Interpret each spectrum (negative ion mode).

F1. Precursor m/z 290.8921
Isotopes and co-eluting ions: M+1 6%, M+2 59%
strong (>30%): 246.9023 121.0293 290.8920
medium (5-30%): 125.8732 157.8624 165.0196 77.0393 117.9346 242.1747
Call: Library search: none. No formula scored well. Precursor loses CO2 to 246.9023. Elutes at 384 s. Collision energy 57.

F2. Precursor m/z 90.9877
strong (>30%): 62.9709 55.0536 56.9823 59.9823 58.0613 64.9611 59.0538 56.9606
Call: Likely inorganic or metal-containing ion. The spectrum may be mixed. Elutes at 334 s. Collision energy 57.

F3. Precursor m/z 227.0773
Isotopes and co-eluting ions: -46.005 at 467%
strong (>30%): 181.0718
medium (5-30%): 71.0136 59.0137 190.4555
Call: Composition C7H15O8-; not identified further. Class: Organooxygen compounds. Elutes at 474 s. Collision energy 57.

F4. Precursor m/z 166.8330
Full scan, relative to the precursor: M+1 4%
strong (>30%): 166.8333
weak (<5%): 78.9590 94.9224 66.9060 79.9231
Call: Likely inorganic or metal-containing ion. Elutes at 443 s. Collision energy 57.

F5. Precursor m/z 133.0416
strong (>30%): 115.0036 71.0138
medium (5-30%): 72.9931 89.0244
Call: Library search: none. No formula scored well. The spectrum may be mixed. Elutes at 503 s. Collision energy 57.

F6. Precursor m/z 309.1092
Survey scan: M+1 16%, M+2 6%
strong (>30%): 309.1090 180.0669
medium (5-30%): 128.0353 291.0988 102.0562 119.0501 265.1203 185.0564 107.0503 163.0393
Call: [M-H]- of C14H18N2O6; probably tyrosylglutamic acid, NC(Cc1ccc(O)cc1)C(=O)NC(CCC(=O)O)C(=O)O or a near isomer. Class: Carboxylic acids and derivatives. Elutes at 499 s. Collision energy 57.
Ranked candidates for C14H18N2O6 [M-H]-: tyrosylglutamic acid, NC(Cc1ccc(O)cc1)C(=O)NC(CCC(=O)O)C(=O)O 74% | not listed 26%

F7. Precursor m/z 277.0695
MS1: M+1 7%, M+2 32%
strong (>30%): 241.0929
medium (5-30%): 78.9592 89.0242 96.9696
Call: [M+Cl]- of C8H18O8, probably OCC(O)C(O)C(O)C(O)C(O)C(O)CO. Elutes at 509 s. Collision energy 57.
Ranked candidates for C8H18O8 [M+Cl]-: OCC(O)C(O)C(O)C(O)C(O)C(O)CO 76% | not listed 24%

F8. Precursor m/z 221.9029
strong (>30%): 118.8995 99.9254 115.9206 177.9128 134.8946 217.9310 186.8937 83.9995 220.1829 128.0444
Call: Likely inorganic or metal-containing ion. Elutes at 506 s. Collision energy 57.

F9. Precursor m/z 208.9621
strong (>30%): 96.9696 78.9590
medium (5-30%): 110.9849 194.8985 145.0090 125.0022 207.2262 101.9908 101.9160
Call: Likely inorganic or metal-containing ion. Elutes at 499 s. Collision energy 57.

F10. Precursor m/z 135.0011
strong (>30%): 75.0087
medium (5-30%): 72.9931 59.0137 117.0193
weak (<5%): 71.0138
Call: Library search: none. No formula scored well. The spectrum may be mixed. Elutes at 485 s. Collision energy 57.

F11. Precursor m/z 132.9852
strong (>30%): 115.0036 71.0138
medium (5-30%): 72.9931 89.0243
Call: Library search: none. No formula scored well. The spectrum may be mixed. Elutes at 503 s. Collision energy 57.

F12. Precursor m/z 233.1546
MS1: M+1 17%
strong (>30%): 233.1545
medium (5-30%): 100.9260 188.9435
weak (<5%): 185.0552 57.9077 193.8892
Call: Composition C15H21O2-; not identified further. Elutes at 394 s. Collision energy 57.

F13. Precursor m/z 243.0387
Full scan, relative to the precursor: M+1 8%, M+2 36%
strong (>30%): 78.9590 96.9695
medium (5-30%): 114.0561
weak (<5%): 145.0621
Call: Ion C5H12N2O7P-, likely [M-H]- of C5H13N2O7P; structure open. Elutes at 514 s. Collision energy 57.

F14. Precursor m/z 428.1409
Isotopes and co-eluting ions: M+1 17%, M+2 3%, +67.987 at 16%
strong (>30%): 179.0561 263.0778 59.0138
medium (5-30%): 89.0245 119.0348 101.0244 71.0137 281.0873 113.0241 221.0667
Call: [M+HCOO]- of C14H25NO11; a weak lead is Gal.beta.1-4GlcNAc, CC(=O)NC1C(O)OC(CO)C(OC2OC(CO)C(O)C(O)C2O)C1O or something close to it. Class: Organooxygen compounds. Elutes at 504 s. Collision energy 57.
Ranked candidates for C14H25NO11 [M+HCOO]-: Gal.beta.1-4GlcNAc, CC(=O)NC1C(O)OC(CO)C(OC2OC(CO)C(O)C(O)C2O)C1O 55% | beta-Galf-(1->4)-GlcpNAc, CC(=O)NC1C(O)OC(CO)C(OC2OC(C(O)CO)C(O)C2O)C1O 8% | Glycan Lacto-N-biose, CC(=O)NC1C(O)OC(CO)C(O)C1OC1OC(CO)C(O)C(O)C1O 7% | PNALA, CC(=O)NC(C=O)C(O)C(OC1OC(CO)C(O)C(O)C1O)C(O)CO 7% | beta-Galp-(1->6)-GlcNAcp, CC(=O)NC1C(O)OC(COC2OC(CO)C(O)C(O)C2O)C(O)C1O 7% | not listed 16%

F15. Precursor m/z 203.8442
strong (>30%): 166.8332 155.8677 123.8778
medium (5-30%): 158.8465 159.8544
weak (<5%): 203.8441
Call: Likely inorganic or metal-containing ion. Elutes at 424 s. Collision energy 57.

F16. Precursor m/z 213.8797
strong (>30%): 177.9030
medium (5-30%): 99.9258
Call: Likely inorganic or metal-containing ion. Elutes at 402 s. Collision energy 57.

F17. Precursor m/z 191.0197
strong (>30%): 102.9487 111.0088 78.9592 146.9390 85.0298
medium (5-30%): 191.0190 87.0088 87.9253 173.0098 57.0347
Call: [M-H]- of C6H8O7, probably Citric acid, O=C(O)CC(O)(CC(=O)O)C(=O)O. The spectrum may be mixed. Elutes at 504 s. Collision energy 57.

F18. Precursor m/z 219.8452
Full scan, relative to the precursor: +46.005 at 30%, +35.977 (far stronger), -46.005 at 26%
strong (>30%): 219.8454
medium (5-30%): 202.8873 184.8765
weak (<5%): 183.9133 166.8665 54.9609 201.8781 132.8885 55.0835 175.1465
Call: Likely inorganic or metal-containing ion. Elutes at 400 s. Collision energy 57.

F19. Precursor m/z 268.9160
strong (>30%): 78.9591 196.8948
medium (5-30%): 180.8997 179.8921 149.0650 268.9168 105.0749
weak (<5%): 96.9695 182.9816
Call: Likely inorganic or metal-containing ion. Elutes at 524 s. Collision energy 57.

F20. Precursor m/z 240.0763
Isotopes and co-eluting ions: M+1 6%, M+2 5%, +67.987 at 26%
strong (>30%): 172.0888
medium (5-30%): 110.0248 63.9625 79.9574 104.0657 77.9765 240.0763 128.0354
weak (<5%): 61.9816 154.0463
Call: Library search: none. No formula scored well. Elutes at 512 s. Collision energy 57.

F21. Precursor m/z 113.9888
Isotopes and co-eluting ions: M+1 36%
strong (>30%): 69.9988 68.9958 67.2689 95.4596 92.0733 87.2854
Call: Composition C2F3O2-; not identified further. What was isolated is the M+1 isotope of that ion. Elutes at 447 s. Collision energy 57.

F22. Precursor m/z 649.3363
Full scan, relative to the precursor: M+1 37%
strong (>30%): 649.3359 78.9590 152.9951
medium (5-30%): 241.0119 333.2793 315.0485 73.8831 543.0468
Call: Tentatively the lipid LPI 22:3 (C31H55O12P, [M-H]-). Elutes at 384 s. Collision energy 57.

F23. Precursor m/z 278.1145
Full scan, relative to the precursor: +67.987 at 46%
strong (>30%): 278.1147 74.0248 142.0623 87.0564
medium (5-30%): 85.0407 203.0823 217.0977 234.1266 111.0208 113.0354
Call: [M-H]- of C13H17N3O4; probably Phe-Gly-Gly, NC(Cc1ccccc1)C(=O)NCC(=O)NCC(=O)O or a near isomer. Elutes at 470 s. Collision energy 57.
Ranked candidates for C13H17N3O4 [M-H]-: Phe-Gly-Gly, NC(Cc1ccccc1)C(=O)NCC(=O)NCC(=O)O 71% | not listed 29%

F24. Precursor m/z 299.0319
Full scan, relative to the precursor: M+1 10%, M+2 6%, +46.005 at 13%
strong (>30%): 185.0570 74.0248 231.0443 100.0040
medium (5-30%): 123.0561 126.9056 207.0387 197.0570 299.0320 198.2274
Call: [M-H+HCOONa]- of C8H12N2O4S; a weak lead is 2-[(3-acetyl-1,3-thiazolidine-4-carbonyl)amino]acetic acid, CC(=O)N1CSCC1C(=O)NCC(=O)O or something close to it. Another ion of the same compound would help confirm this. Elutes at 389 s. Collision energy 57.

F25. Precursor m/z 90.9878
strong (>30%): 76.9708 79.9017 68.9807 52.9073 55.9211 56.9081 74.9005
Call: Likely inorganic or metal-containing ion. The spectrum may be mixed. Elutes at 492 s. Collision energy 57.

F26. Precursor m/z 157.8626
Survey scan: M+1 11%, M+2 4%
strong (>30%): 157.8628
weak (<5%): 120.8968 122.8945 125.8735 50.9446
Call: Likely inorganic or metal-containing ion. Elutes at 418 s. Collision energy 57.

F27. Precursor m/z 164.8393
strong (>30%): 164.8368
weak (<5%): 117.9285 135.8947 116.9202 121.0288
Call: Likely inorganic or metal-containing ion. The spectrum may be mixed. Elutes at 419 s. Collision energy 57.

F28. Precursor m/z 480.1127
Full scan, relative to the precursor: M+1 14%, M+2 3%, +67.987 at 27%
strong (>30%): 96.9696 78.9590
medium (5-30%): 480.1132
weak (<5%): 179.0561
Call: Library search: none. Candidate ion formulas, none certain: C14H27NO15P- (score 0.89, explains 81%). If right, neutral C14H28NO15P, [M-H]-. Elutes at 506 s. Collision energy 57.

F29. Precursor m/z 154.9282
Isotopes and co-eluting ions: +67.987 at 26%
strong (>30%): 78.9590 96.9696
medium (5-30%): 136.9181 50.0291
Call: Likely inorganic or metal-containing ion. Elutes at 510 s. Collision energy 57.

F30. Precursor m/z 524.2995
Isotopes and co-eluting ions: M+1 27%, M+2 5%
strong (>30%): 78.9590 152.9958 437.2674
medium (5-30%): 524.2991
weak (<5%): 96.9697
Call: Probably LPS 18:0, C24H48NO9P, as [M-H]-. Elutes at 387 s. Collision energy 57.

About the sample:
Sample origin: Homo sapiens
Instrument: Thermo Q Exactive HF hybrid Orbitrap
Preparation in this study: Cells washed in PBS, scraped, extracted in ice-cold methanol with internal lipid standards; HILIC metabolomics and lipidomics on Q Exactive HF, positive and negative mode separately, full MS-ddMS2.
Study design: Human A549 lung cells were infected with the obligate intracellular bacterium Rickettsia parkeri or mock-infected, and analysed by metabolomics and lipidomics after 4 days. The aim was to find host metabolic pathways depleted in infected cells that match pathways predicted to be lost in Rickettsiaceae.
Strain: A549
Treatment: mock infection (DMEM only)
Time: 4 days
Material: A549 cells
Project: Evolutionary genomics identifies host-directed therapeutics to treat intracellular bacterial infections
